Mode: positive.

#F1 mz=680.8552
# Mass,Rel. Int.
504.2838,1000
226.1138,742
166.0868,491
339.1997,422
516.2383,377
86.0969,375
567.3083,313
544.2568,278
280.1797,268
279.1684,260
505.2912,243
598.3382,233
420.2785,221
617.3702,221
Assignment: By mass alone: 86.0969 C5H12N+. Commonly read as 86.0969 (leucine or isoleucine immonium), though other structures fit. Eluted at 4.5 min.

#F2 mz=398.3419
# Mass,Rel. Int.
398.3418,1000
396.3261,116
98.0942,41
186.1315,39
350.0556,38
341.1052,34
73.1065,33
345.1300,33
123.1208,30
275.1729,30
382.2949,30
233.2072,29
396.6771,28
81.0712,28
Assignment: Best ion formula, uncertain: C27H44NO+. Eluted at 4.8 min.

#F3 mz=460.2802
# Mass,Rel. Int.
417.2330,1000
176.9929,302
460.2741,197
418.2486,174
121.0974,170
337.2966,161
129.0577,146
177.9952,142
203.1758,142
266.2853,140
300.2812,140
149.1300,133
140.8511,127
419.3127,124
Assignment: Best ion formula, uncertain: C21H44NNaO6P+. Eluted at 6.7 min.

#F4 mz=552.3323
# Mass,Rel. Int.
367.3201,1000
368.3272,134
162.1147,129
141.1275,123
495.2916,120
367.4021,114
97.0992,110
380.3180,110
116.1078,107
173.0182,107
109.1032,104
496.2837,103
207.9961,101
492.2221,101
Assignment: By mass alone: 116.1078 C6H14NO+. Eluted at 7.1 min.

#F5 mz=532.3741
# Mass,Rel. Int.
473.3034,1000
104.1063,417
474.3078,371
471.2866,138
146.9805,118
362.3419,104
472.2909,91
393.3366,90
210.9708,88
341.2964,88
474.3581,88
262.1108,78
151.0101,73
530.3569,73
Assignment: A weak lead: LPC O-18:0, C26H56NO6P, [M+Na]+. Eluted at 7.4 min.
Fragment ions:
  104.1063 C5H14NO+
  362.3419 C24H44NO+
  473.3034 C23H47NaO6P+ (C3H9N lost)

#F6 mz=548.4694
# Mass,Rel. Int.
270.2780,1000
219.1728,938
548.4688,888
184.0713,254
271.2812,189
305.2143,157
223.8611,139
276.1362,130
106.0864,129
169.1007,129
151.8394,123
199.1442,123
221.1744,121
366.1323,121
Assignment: By mass alone: 169.1007 C13H13+, 106.0864 C4H12NO2+. Eluted at 7.8 min.

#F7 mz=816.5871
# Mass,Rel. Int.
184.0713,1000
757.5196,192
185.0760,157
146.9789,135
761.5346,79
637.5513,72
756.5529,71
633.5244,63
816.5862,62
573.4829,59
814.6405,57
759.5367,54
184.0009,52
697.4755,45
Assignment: Best ion formula, uncertain: C46H84NNaO7P+. Class: Glycerophospholipids. Another ion of the same compound would help confirm this. Eluted at 8.1 min.

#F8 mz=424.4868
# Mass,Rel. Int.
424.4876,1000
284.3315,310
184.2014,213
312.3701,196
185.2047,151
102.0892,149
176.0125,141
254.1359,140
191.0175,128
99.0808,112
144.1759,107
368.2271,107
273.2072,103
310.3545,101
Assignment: Best ion formula, uncertain: C29H62N+. Some main peaks are unassigned, so the spectrum may be mixed. Eluted at 8.8 min.

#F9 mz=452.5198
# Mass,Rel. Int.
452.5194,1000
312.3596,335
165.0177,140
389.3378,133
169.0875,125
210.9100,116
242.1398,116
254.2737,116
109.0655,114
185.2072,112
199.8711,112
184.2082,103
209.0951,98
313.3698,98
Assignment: Best ion formula, uncertain: C31H66N+. Eluted at 9.4 min.

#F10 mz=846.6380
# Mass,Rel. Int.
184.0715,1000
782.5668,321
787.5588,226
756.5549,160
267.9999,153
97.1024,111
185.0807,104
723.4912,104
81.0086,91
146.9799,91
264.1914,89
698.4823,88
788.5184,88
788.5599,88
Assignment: Best ion formula, uncertain: C50H89NO7P+. This scan alone may not settle the call. Eluted at 9.9 min.

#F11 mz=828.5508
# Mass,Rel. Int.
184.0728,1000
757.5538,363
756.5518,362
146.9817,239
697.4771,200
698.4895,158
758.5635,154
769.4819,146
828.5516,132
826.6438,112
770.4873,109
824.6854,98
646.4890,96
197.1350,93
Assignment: Best ion formula, uncertain: C48H79NO8P+. Class: Glycerophospholipids. Eluted at 9.9 min.
Fragment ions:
  698.4895 C42H69NO5P+
  757.5538 C46H78O6P+ (C2HNO2 lost)
  769.4819 C45H70O8P+ (C3H9N lost)
  770.4873 C45H71O8P+•
  828.5516 C48H79NO8P+ (precursor)

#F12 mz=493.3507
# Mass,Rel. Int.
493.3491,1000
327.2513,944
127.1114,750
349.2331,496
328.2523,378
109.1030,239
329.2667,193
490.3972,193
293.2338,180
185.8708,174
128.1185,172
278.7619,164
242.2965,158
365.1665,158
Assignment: Best ion formula, uncertain: C27H50NaO6+. Eluted at 10.1 min.

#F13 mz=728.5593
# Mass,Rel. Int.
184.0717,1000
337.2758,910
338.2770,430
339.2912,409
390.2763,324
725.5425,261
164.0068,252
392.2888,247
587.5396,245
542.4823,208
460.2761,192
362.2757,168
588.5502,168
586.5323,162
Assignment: Best ion formula, uncertain: C41H79NO7P+. Class: Glycerophospholipids. Eluted at 10.5 min.
Fragment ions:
  339.2912 C21H39O3+
  586.5323 C35H73NO3P+
  587.5396 C39H71O3+
  588.5502 C35H75NO3P+

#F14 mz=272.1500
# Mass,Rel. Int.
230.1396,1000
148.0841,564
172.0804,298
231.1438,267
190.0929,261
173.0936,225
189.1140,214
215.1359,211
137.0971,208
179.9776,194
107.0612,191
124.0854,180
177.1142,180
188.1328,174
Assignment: Mass differences fit C2H2O to 230.1396. By mass alone: 137.0971 C9H13O+. Eluted at 10.8 min.

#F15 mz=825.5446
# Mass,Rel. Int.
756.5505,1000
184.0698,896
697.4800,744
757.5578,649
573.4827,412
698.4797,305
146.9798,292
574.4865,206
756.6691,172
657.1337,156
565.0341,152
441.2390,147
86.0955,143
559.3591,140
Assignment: By mass alone: 86.0955 C5H12N+. Eluted at 11.3 min.

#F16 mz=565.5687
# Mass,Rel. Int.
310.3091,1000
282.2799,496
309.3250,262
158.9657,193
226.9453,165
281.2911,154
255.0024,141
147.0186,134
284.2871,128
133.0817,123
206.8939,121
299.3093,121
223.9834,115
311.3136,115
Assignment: Best ion formula, uncertain: C36H73N2O2+. This spectrum alone may not be enough to confirm it. Some main peaks are unassigned, so the spectrum may be mixed. Eluted at 12.2 min.

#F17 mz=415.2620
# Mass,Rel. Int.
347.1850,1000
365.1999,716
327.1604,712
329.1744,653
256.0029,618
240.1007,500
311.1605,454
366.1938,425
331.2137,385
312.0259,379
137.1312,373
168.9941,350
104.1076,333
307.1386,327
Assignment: By mass alone: 104.1076 C5H14NO+. Commonly read as 104.1076 (choline), though other structures fit. Eluted at 13.3 min.

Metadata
Organism: Homo sapiens
Acquired on: maXis
Study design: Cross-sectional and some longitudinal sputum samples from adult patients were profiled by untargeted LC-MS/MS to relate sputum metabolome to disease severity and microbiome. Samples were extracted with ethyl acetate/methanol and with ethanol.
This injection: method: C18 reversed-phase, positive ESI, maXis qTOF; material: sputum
Project: Cross Sectional CF Sputum Samples
Tags: cystic fibrosis, sputum
